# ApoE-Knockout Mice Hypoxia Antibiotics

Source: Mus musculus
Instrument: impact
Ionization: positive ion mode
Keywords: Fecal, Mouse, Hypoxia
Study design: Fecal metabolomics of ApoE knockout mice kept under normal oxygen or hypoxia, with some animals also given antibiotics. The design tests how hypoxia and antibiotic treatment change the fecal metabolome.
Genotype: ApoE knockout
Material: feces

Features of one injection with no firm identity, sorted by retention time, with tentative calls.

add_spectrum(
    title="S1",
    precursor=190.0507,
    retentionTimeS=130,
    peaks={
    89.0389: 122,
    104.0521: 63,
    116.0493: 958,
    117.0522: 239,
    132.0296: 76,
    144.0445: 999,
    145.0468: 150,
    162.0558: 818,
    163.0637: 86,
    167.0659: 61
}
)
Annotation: [M+H]+ of C10H7NO3, probably Kynurenic acid, O=C(O)c1cc(=O)c2ccccc2[nH]1. This scan alone may not settle the call. (p = 0.80).
Assigned peaks: 89.0389 C7H5+; 116.0493 C8H6N+ (loss of C2H2O3); 144.0445 C9H6NO+ (loss of CH2O2); 162.0558 C9H8NO2+ (loss of CO)
Possible structures for C10H7NO3 [M+H]+ (probability): Kynurenic acid, O=C(O)c1cc(=O)c2ccccc2[nH]1, p=0.80; none of these, p=0.20

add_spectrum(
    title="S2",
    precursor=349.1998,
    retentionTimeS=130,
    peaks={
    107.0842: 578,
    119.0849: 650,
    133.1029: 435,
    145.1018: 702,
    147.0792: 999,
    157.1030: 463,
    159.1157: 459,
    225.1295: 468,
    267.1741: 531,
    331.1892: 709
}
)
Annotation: Losses from the precursor: H2O to 331.1892. By mass alone: 145.1018 C11H13+, 119.0849 C9H11+.

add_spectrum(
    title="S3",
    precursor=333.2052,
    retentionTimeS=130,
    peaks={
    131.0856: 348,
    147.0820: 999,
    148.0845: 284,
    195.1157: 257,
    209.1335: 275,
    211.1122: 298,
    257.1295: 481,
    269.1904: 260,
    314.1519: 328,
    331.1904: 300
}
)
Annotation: Ion formula probably C20H29O4+.

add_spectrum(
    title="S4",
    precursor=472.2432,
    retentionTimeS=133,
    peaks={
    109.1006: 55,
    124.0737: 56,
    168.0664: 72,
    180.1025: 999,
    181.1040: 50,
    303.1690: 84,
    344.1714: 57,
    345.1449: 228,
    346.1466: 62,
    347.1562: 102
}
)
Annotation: Ion formula probably C25H34N3O6+. (p = 0.54).
Assigned peaks: 109.1006 C8H13+; 168.0664 C8H10NO3+; 180.1025 C10H14NO2+; 303.1690 C17H23N2O3+; 345.1449 C18H21N2O5+

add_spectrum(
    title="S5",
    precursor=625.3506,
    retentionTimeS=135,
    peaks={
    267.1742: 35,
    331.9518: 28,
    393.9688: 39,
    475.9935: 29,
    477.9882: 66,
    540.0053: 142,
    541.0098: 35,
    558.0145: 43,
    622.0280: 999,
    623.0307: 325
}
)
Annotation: Ion formula probably C40H49O6+. This scan alone may not settle the call. Much of the strong signal is not assigned to this ion.

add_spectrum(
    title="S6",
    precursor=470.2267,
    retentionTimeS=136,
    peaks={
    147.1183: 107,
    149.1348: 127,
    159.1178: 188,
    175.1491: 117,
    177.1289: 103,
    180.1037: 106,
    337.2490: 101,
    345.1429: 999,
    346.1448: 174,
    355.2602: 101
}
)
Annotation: By mass alone: 159.1178 C12H15+.

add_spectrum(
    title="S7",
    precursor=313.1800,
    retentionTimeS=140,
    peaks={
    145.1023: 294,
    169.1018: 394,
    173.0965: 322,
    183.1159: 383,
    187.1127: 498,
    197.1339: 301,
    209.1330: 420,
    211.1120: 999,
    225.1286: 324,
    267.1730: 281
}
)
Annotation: Ion formula C20H25O3+; adduct and structure open. This scan alone may not settle the call. (p = 0.94).
Assigned peaks: 145.1023 C11H13+; 169.1018 C13H13+; 173.0965 C12H13O+; 183.1159 C14H15+; 187.1127 C13H15O+; 197.1339 C15H17+; 209.1330 C16H17+; 211.1120 C15H15O+; 225.1286 C16H17O+ (loss of C4H8O2); 267.1730 C19H23O+ (loss of CH2O2)

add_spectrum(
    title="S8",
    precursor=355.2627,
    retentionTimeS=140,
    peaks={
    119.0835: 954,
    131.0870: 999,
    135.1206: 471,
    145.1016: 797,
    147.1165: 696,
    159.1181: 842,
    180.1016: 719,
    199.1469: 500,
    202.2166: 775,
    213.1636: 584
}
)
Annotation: Ion formula C24H35O2+; adduct and structure open. This scan alone may not settle the call.
